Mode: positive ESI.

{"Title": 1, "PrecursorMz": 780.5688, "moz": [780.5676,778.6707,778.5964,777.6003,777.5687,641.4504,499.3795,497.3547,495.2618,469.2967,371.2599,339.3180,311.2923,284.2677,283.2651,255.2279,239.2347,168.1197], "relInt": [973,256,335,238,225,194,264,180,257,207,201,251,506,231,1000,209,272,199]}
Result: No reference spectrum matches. No confident formula. Observed at 13.0 min.

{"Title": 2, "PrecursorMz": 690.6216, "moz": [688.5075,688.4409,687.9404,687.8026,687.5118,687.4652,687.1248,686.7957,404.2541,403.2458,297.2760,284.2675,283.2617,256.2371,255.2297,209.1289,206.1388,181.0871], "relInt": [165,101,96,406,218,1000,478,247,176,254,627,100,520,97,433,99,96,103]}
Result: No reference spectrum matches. No confident formula. Observed at 12.9 min.

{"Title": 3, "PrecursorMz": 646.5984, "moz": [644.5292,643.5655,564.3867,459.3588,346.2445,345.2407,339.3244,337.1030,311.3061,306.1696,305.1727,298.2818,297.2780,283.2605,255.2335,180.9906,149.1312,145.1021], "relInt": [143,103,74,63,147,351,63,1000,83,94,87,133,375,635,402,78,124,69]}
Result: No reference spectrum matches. No confident formula. Low-mass fragments fit 149.1312 C11H17+. Observed at 13.1 min.

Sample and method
Source: Homo sapiens
Acquired on: maXis
Study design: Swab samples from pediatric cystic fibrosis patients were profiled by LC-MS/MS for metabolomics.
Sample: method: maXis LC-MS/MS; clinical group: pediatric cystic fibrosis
Title: Pediatric CF samples
Keywords: Cystic fibrosis, pediatric
